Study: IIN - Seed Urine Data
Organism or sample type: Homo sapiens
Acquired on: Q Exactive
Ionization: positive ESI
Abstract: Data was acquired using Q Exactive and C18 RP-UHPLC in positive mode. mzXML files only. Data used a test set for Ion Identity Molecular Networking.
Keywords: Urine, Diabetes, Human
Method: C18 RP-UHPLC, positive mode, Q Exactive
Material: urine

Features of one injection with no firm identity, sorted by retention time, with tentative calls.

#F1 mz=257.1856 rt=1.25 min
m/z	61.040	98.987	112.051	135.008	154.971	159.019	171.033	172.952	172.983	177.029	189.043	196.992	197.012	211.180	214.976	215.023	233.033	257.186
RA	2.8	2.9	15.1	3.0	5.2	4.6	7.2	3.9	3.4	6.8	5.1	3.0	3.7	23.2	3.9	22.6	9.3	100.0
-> Composition C13H25N2O3+; not identified further. A better scan would help confirm this.

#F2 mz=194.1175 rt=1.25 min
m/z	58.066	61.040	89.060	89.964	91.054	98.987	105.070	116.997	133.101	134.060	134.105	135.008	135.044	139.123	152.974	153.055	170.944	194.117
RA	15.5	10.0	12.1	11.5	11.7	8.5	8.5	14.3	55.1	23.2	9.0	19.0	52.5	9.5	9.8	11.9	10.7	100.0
ann	C3H8N+	-	-	-	C7H7+	-	C8H9+	-	C10H13+	C8H8NO+	-	-	C8H7O2+	-	-	-	-	C11H16NO2+ precursor
-> C11H16NO2+; most likely C11H15NO2 as [M+H]+. No structure assigned. Estimated probability 0.82.

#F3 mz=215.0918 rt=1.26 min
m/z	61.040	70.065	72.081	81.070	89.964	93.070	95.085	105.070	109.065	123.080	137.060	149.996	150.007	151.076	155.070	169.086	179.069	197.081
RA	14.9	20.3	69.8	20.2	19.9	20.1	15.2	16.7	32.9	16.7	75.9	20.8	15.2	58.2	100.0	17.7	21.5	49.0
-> Mass differences fit H2O to 197.081, CH2O2 to 169.086, C2H4O2 to 155.070, CH2O2 + H2O to 151.076. Fragments with one fitting formula: 155.070 C8H11O3+, 151.076 C9H11O2+, 137.060 C8H9O2+, 123.080 C8H11O+, 109.065 C7H9O+, 105.070 C8H9+, 95.085 C7H11+, 93.070 C7H9+, 81.070 C6H9+, 72.081 C4H10N+, 70.065 C4H8N+.

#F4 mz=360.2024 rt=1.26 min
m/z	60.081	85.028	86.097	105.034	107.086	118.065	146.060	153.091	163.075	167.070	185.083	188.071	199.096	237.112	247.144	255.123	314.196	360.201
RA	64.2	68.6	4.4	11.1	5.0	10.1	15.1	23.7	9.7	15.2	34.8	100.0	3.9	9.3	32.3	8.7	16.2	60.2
ann	C3H10N+	C4H5O2+	C5H12N+	C7H5O+	C8H11+	C8H8N+	C9H8NO+	C9H13O2+	C10H11O2+	C9H11O3+	C12H11NO+•	C11H10NO2+	-	-	-	C13H19O5+	C16H28NO5+	C17H30NO7+ precursor
-> Ion formula probably C17H30NO7+. A better scan would help confirm this. Estimated probability 0.81.

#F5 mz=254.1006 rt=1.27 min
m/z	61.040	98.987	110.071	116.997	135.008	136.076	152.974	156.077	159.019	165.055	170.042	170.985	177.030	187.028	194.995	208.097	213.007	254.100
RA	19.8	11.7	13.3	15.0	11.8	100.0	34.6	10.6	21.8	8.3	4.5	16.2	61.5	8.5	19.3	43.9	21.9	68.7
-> Fragments with one fitting formula: 136.076 C8H10NO+, 110.071 C5H8N3+.

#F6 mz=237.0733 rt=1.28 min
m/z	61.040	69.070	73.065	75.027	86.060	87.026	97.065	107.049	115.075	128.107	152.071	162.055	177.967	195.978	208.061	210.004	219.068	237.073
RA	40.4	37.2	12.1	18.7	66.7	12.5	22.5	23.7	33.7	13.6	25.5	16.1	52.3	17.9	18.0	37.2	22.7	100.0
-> Composition C10H14NaO5+; not identified further. This ion alone may not settle the call. Some main peaks are unassigned, so the spectrum may be mixed.

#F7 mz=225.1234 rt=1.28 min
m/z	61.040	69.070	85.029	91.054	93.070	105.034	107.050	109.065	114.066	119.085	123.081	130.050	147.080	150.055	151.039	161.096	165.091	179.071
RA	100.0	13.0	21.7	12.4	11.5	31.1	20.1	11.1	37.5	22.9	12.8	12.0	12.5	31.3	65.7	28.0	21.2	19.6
ann	-	C5H9+	C4H5O2+	C7H7+	C7H9+	C7H5O+	C7H7O+	C7H9O+	-	C9H11+	C8H11O+	C5H8NO3+	C10H11O+	C8H8NO2+	C8H7O3+	-	C10H13O2+	C10H11O3+
-> Ion formula probably C11H17N2O3+. Estimated probability 0.78.
Possible structures for C11H16N2O3 [M+H]+ (probability): Butalbital, C=CCC1(CC(C)C)C(=O)NC(=O)NC1=O: 22%; Vinbarbital, CCC=C(C)C1(CC)C(=O)NC(=O)NC1=O: 18%; Talbutal, C=CCC1(C(C)CC)C(=O)NC(=O)NC1=O: 4%; 5-Allyl-5-butylbarbituric acid, C=CCC1(CCCC)C(=O)NC(=O)NC1=O: 4%; not listed: 52%

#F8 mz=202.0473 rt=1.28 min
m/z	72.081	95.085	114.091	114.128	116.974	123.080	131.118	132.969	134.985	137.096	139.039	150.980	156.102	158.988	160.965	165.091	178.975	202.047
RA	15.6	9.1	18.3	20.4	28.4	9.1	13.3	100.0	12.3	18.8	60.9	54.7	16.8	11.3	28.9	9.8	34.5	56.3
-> Ion formula probably C9H9NNaO3+. This ion alone may not settle the call. Some main peaks are unassigned, so the spectrum may be mixed.

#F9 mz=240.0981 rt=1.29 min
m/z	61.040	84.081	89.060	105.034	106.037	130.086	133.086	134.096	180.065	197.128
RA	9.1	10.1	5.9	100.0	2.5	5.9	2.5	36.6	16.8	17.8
ann	-	C5H10N+	C4H9O2+	C7H5O+	-	C6H12NO2+	-	C9H12N+	C9H10NO3+	-
-> Composition C10H14N3O4+; not identified further. A better scan would help confirm this. Estimated probability 0.91.

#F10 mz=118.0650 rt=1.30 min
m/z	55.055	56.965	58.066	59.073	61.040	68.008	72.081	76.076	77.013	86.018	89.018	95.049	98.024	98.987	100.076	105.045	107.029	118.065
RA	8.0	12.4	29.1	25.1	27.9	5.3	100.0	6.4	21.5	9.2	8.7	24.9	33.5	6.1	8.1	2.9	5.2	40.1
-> Ion formula probably C8H8N+.

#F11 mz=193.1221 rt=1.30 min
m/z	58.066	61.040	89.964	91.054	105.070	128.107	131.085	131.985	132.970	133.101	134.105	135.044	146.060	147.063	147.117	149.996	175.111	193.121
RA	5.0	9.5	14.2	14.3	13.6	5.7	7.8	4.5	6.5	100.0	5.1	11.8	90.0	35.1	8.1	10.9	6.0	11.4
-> C12H17O2+; most likely C12H16O2 as [M+H]+. No structure assigned.

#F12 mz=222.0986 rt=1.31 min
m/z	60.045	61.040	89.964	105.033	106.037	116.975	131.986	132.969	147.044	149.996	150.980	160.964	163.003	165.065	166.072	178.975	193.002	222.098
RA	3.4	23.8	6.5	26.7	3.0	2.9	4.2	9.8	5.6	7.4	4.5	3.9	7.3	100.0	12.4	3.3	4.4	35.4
ann	-	-	-	-	-	-	-	-	-	-	-	-	-	C6H7N5O+•	C6H8N5O+	-	-	C9H12N5O2+ precursor
-> [M+H]+ of C9H11N5O2; best candidate, uncertain: Isosepiapterin, CCC(=O)C1=Nc2c([nH]c(N)nc2=O)NC1. Estimated probability 0.62.
Possible structures (probability): Isosepiapterin, CCC(=O)C1=Nc2c([nH]c(N)nc2=O)NC1 as [M+H]+: 62%; Dihydrobiopterin, CC(O)C(O)C1=Nc2c([nH]c(N)nc2=O)NC1 as [M+H-H2O]+: 8%; not listed: 30%

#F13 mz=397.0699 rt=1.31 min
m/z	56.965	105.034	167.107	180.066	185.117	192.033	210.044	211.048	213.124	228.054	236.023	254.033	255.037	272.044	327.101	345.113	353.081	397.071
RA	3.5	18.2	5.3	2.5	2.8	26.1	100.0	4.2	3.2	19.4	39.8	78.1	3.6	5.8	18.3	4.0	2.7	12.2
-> Candidate ion formulas, none certain: C16H17N2O8S+ (score 0.83, explains 85%). Top candidate: [M+H]+ of C16H16N2O8S. Assuming C16H17N2O8S+: fragment formulas: 254.033 C7H12NO7S+, 236.023 C7H10NO6S+, 210.044 C6H12NO5S+, 192.033 C6H10NO4S+, 105.034 C7H5O+.

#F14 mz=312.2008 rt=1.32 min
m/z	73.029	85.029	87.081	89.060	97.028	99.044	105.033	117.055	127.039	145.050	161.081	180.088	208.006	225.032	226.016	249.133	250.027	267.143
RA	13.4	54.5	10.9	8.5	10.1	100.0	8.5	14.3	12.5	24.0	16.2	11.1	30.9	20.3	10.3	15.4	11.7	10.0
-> Mass differences fit C2H7N to 267.143. Fragments with one fitting formula: 99.044 C5H7O2+, 97.028 C5H5O2+, 89.060 C4H9O2+, 87.081 C5H11O+, 85.029 C4H5O2+, 73.029 C3H5O2+.

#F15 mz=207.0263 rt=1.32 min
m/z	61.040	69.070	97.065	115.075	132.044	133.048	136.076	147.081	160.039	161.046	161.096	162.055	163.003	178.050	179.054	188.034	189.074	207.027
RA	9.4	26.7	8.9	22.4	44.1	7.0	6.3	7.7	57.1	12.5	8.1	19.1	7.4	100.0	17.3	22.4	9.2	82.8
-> Ion formula probably C8H8NaO5+. This ion alone may not settle the call. Some main peaks are unassigned, so the spectrum may be mixed.
